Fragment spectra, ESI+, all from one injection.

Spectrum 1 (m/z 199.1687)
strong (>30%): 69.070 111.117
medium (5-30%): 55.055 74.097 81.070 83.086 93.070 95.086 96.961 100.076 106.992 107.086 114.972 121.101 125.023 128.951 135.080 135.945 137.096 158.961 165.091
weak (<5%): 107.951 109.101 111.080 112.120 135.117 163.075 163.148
Likely formula C12H22O2 ([M+H]+, ion C12H23O2+). Eluted at 8.0 min.
Peaks:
  m/z 163.148 C12H19+ loss of 2 H2O
  m/z 137.096 C9H13O+ loss of C3H10O
  m/z 135.117 C10H15+ loss of C2H8O2
  m/z 121.101 C9H13+ loss of C3H10O2
  m/z 111.117 C8H15+ loss of C4H8O2
  m/z 107.086 C8H11+ loss of C4H12O2
  m/z 95.086 C7H11+
  m/z 93.070 C7H9+
  m/z 83.086 C6H11+
  m/z 81.070 C6H9+
  m/z 69.070 C5H9+
  m/z 55.055 C4H7+

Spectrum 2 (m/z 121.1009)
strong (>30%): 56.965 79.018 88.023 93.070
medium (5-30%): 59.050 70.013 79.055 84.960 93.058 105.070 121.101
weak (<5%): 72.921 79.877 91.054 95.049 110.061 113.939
The ion is C9H13+. A better scan would help confirm this. Much of the strong signal is not assigned to this ion. Eluted at 8.0 min.

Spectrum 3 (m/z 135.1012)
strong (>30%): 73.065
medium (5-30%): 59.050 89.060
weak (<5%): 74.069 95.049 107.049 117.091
[M+H]+ of C6H14O3, probably 2-(2-Ethoxyethoxy)ethanol, CCOCCOCCO. Likely class: Organooxygen compounds. Eluted at 8.0 min.
Peaks:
  m/z 89.060 C4H9O2+ loss of C2H6O
  m/z 73.065 C4H9O+ loss of C2H6O2
  m/z 59.050 C3H7O+ loss of C3H8O2
Structure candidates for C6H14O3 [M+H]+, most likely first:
  2-(2-Ethoxyethoxy)ethanol, CCOCCOCCO, p=0.80
  something else, p=0.20

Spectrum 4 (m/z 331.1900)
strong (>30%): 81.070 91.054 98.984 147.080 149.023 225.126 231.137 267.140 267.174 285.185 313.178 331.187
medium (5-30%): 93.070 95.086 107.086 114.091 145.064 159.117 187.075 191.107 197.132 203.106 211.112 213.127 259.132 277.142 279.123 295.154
Precursor loses CH2O2 to 285.185, CH2O2 + H2O to 267.174. By mass alone: 159.117 C12H15+, 114.091 C6H12NO+, 107.086 C8H11+, 95.086 C7H11+, 93.070 C7H9+, 91.054 C7H7+, 81.070 C6H9+. Commonly read as 91.054 (benzyl or tropylium), though other structures fit. Eluted at 8.1 min.

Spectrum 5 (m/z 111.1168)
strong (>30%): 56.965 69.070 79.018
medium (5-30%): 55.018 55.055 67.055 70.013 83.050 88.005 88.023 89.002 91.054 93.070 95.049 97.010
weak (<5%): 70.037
The ion is C8H15+. A better scan would help confirm this. Eluted at 8.1 min.

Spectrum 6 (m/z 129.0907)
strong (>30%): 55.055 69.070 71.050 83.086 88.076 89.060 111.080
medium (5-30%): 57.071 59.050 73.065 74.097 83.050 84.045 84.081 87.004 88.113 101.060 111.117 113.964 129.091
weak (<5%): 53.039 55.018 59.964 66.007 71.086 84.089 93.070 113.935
Precursor loses H2O to 111.080, C2H4 to 101.060, CH2O2 to 83.086, C2H4O2 to 69.070. By mass alone: 111.080 C7H11O+, 101.060 C5H9O2+, 89.060 C4H9O2+, 88.076 C4H10NO+, 84.081 C5H10N+, 84.045 C4H6NO+, 83.086 C6H11+, 83.050 C5H7O+, 73.065 C4H9O+, 71.050 C4H7O+, 69.070 C5H9+, 59.050 C3H7O+, 57.071 C4H9+, 55.055 C4H7+. Commonly read as 89.060 (polyethylene glycol unit), 84.081 (lysine or pipecolate immonium), though other structures fit. Eluted at 8.1 min.

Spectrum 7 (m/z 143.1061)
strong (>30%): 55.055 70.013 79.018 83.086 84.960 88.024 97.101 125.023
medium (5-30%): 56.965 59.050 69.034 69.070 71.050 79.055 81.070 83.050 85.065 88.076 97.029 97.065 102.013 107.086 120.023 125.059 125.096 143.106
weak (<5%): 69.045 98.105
Likely formula C8H14O2 ([M+H]+, ion C8H15O2+). Eluted at 8.1 min.
Peaks:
  m/z 143.106 C8H15O2+ (precursor)
  m/z 125.096 C8H13O+ loss of H2O
  m/z 107.086 C8H11+ loss of 2 H2O
  m/z 97.101 C7H13+ loss of CH2O2
  m/z 97.065 C6H9O+ loss of C2H6O
  m/z 85.065 C5H9O+ loss of C3H6O
  m/z 83.086 C6H11+ loss of C2H4O2
  m/z 83.050 C5H7O+ loss of C3H8O
  m/z 81.070 C6H9+ loss of C2H6O2
  m/z 79.055 C6H7+ loss of C2H8O2
  m/z 71.050 C4H7O+ loss of C4H8O
  m/z 69.070 C5H9+ loss of C3H6O2
  m/z 69.034 C4H5O+ loss of C4H10O
  m/z 59.050 C3H7O+ loss of C5H8O
  m/z 55.055 C4H7+ loss of C4H8O2

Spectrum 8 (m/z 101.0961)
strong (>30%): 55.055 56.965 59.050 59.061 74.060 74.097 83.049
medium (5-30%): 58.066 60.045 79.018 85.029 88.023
Tentative composition C6H13O+. A better scan would help confirm this. Eluted at 8.1 min.

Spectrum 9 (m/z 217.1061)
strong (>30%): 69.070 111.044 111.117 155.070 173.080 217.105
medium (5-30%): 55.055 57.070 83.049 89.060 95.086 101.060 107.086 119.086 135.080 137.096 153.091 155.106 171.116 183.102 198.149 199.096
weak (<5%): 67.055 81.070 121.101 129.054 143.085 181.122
Formula candidates: C10H17O5+ (score 0.85, explains 97%); C9H14N4NaO+ (score 0.15, explains 63%). Assuming C10H17O5+: fragment formulas: 199.096 C10H15O4+, 173.080 C8H13O4+, 155.106 C9H15O2+, 155.070 C8H11O3+, 153.091 C9H13O2+, 137.096 C9H13O+, 135.080 C9H11O+, 129.054 C6H9O3+, 121.101 C9H13+, 119.086 C9H11+, 111.117 C8H15+, 111.044 C6H7O2+, 107.086 C8H11+, 101.060 C5H9O2+, 95.086 C7H11+, 89.060 C4H9O2+, 83.049 C5H7O+, 69.070 C5H9+, 67.055 C5H7+, 57.070 C4H9+, 55.055 C4H7+. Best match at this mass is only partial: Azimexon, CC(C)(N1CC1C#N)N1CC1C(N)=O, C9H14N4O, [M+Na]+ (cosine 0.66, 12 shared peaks). Eluted at 8.1 min.

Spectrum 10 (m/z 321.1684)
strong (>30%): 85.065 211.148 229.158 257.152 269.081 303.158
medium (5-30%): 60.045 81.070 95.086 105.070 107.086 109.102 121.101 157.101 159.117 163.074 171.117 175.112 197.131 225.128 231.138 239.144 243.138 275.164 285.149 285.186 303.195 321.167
Likely formula C18H24O5 ([M+H]+, ion C18H25O5+). Eluted at 8.2 min.
Peaks:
  m/z 321.167 C18H25O5+ (precursor)
  m/z 303.158 C18H23O4+ loss of H2O
  m/z 285.149 C18H21O3+ loss of 2 H2O
  m/z 275.164 C17H23O3+ loss of CH2O2
  m/z 257.152 C17H21O2+ loss of CH2O2 + H2O
  m/z 243.138 C16H19O2+ loss of C2H6O3
  m/z 239.144 C17H19O+ loss of CH6O4
  m/z 231.138 C15H19O2+ loss of C3H6O3
  m/z 229.158 C16H21O+ loss of C2H4O4
  m/z 225.128 C16H17O+ loss of C2H8O4
  m/z 211.148 C16H19+
  m/z 175.112 C12H15O+
  m/z 171.117 C13H15+
  m/z 159.117 C12H15+
  m/z 157.101 C12H13+
  m/z 121.101 C9H13+
  m/z 109.102 C8H13+
  m/z 107.086 C8H11+
  m/z 105.070 C8H9+
  m/z 95.086 C7H11+
  m/z 85.065 C5H9O+
  m/z 81.070 C6H9+

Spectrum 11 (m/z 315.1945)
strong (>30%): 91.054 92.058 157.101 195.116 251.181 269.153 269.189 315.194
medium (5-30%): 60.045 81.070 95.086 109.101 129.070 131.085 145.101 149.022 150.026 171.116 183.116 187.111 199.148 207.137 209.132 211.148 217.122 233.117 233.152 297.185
The ion is C20H27O3+. Eluted at 8.2 min.
Peaks:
  m/z 315.194 C20H27O3+ (precursor)
  m/z 297.185 C20H25O2+ loss of H2O
  m/z 269.189 C19H25O+ loss of CH2O2
  m/z 269.153 C18H21O2+ loss of C2H6O
  m/z 233.152 C15H21O2+ loss of C5H6O
  m/z 233.117 C14H17O3+ loss of C6H10
  m/z 217.122 C14H17O2+ loss of C6H10O
  m/z 211.148 C16H19+
  m/z 209.132 C16H17+
  m/z 207.137 C13H19O2+
  m/z 199.148 C15H19+
  m/z 195.116 C15H15+
  m/z 187.111 C13H15O+
  m/z 183.116 C14H15+
  m/z 171.116 C13H15+
  m/z 157.101 C12H13+
  m/z 149.022 C8H5O3+
  m/z 145.101 C11H13+
  m/z 131.085 C10H11+
  m/z 129.070 C10H9+
  m/z 109.101 C8H13+
  m/z 95.086 C7H11+
  m/z 91.054 C7H7+
  m/z 81.070 C6H9+

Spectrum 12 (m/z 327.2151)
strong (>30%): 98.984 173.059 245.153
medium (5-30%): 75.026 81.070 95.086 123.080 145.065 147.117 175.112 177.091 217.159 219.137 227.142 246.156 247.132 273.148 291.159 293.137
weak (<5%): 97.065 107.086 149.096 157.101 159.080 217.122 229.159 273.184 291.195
Tentative composition C18H31O5+. Eluted at 8.2 min.
Peaks:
  m/z 247.132 C15H19O3+ loss of C3H12O2
  m/z 245.153 C16H21O2+ loss of C2H10O3
  m/z 227.142 C16H19O+
  m/z 217.159 C15H21O+
  m/z 177.091 C11H13O2+
  m/z 175.112 C12H15O+
  m/z 173.059 C11H9O2+
  m/z 147.117 C11H15+
  m/z 145.065 C10H9O+
  m/z 123.080 C8H11O+
  m/z 107.086 C8H11+
  m/z 95.086 C7H11+
  m/z 81.070 C6H9+
Structure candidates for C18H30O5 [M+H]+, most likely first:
  Antibiotic A 121, C=CC(C)(C)C1(C)OC=CC1(C)CC(=O)C(O)C(OC)C(C)O, p=0.10
  CCC=C(C)C=CCCCC1(OC)CC(C)C(CC(=O)O)OO1, p=0.07
  O-methyldihydrobotrydial, COC1OCC2(C)CC(C)(C)C3C(OC(C)=O)CC(C)C1C32O, p=0.03
  something else, p=0.80

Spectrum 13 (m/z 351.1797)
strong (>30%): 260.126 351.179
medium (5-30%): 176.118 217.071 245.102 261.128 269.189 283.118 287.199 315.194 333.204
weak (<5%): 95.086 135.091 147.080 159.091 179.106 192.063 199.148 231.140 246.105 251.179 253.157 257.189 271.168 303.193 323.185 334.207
[M+H]+ of C20H22N4O2; a weak lead is Phenylahistin, C=CC(C)(C)c1[nH]cnc1C=C1N=C(O)C(Cc2ccccc2)N=C1O or something close to it. Eluted at 8.3 min.
Peaks:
  m/z 351.179 C20H23N4O2+ (precursor)
  m/z 323.185 C19H23N4O+ loss of CO
  m/z 283.118 C15H15N4O2+ loss of C5H8
  m/z 260.126 C13H16N4O2+•
  m/z 245.102 C12H13N4O2+
  m/z 217.071 C10H9N4O2+
  m/z 176.118 C10H14N3+
  m/z 135.091 C8H11N2+
Structure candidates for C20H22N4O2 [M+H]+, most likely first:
  Phenylahistin, C=CC(C)(C)c1[nH]cnc1C=C1N=C(O)C(Cc2ccccc2)N=C1O, p=0.34
  C=CC(C)(C)c1ncc(C=C2NC(=O)C(Cc3ccccc3)NC2=O)[nH]1, p=0.06
  something else, p=0.60

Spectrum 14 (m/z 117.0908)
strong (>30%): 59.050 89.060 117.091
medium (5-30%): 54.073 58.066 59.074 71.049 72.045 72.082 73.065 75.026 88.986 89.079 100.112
Tentative composition C6H13O2+. Eluted at 8.3 min.
Peaks:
  m/z 117.091 C6H13O2+ (precursor)
  m/z 89.060 C4H9O2+ loss of C2H4
  m/z 73.065 C4H9O+ loss of C2H4O
  m/z 71.049 C4H7O+ loss of C2H6O
  m/z 59.050 C3H7O+ loss of C3H6O

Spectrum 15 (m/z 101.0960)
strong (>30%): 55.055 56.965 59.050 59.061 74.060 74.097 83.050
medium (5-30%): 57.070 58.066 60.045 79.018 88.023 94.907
Tentative composition C6H13O+. A better scan would help confirm this. Eluted at 8.3 min.

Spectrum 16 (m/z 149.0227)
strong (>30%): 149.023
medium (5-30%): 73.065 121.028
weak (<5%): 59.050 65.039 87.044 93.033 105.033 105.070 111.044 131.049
The ion is C8H5O3+. Eluted at 8.3 min.

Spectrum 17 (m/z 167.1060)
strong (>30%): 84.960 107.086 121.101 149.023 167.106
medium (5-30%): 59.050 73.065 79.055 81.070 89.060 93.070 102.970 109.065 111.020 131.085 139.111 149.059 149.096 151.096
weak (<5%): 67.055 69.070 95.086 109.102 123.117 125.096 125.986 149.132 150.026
Likely formula C10H14O2 ([M+H]+, ion C10H15O2+). Eluted at 8.3 min.
Peaks:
  m/z 167.106 C10H15O2+ (precursor)
  m/z 149.096 C10H13O+ loss of H2O
  m/z 139.111 C9H15O+ loss of CO
  m/z 131.085 C10H11+ loss of 2 H2O
  m/z 121.101 C9H13+ loss of CH2O2
  m/z 109.065 C7H9O+ loss of C3H6O
  m/z 107.086 C8H11+ loss of C2H4O2
  m/z 93.070 C7H9+ loss of C3H6O2
  m/z 81.070 C6H9+ loss of C4H6O2
  m/z 79.055 C6H7+ loss of C4H8O2
  m/z 73.065 C4H9O+ loss of C6H6O
  m/z 59.050 C3H7O+
Structure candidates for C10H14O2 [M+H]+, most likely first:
  C=C(C)C1CC(=O)C2(C)OC2C1, p=0.35
  Nepetalactone, CC1=COC(=O)C2C(C)CCC12, p=0.11
  Wine lactone, CC1=CC2OC(=O)C(C)C2CC1, p=0.07
  something else, p=0.47

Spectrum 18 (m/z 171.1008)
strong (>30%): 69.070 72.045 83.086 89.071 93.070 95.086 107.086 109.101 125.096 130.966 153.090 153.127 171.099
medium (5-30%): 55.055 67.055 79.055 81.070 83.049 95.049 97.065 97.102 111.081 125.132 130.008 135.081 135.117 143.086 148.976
Likely formula C9H14O3 ([M+H]+, ion C9H15O3+). A better scan would help confirm this. Eluted at 8.3 min.
Peaks:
  m/z 171.099 C9H15O3+ (precursor)
  m/z 153.090 C9H13O2+ loss of H2O
  m/z 135.081 C9H11O+ loss of 2 H2O
  m/z 125.096 C8H13O+ loss of CH2O2
  m/z 111.081 C7H11O+ loss of C2H4O2
  m/z 109.101 C8H13+ loss of CH2O3
  m/z 107.086 C8H11+ loss of CH2O2 + H2O
  m/z 97.102 C7H13+ loss of C2H2O3
  m/z 97.065 C6H9O+ loss of C3H6O2
  m/z 95.086 C7H11+ loss of C2H4O3
  m/z 95.049 C6H7O+ loss of C3H8O2
  m/z 93.070 C7H9+ loss of C2H6O3
  m/z 83.086 C6H11+ loss of C3H4O3
  m/z 83.049 C5H7O+ loss of C4H8O2
  m/z 81.070 C6H9+ loss of C3H6O3
  m/z 79.055 C6H7+ loss of C3H8O3
  m/z 69.070 C5H9+
  m/z 67.055 C5H7+
  m/z 55.055 C4H7+
Structure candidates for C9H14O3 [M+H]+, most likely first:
  4-hydroxybut-2-enyl 2-methylbut-2-enoate, CC=C(C)C(=O)OCC=CCO, p=0.18
  Myrotheciumone A, CC1C2CC(=O)OC2CC1(C)O, p=0.04
  something else, p=0.78

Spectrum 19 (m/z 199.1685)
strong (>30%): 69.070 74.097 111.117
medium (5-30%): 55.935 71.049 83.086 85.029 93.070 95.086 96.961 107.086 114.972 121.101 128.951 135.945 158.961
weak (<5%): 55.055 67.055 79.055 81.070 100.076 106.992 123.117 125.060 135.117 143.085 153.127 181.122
Likely formula C12H22O2 ([M+H]+, ion C12H23O2+). Eluted at 8.4 min.
Peaks:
  m/z 135.117 C10H15+ loss of C2H8O2
  m/z 121.101 C9H13+ loss of C3H10O2
  m/z 111.117 C8H15+ loss of C4H8O2
  m/z 107.086 C8H11+ loss of C4H12O2
  m/z 95.086 C7H11+
  m/z 93.070 C7H9+
  m/z 85.029 C4H5O2+
  m/z 83.086 C6H11+
  m/z 81.070 C6H9+
  m/z 71.049 C4H7O+
  m/z 69.070 C5H9+

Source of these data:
Organisms in the study include: Bacteria, Fungi
MS platform: Q Exactive Plus
Preparation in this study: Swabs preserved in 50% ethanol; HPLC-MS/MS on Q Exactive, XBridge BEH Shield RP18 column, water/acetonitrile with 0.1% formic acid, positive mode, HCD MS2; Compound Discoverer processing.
Material: building material coupon swab
Setting: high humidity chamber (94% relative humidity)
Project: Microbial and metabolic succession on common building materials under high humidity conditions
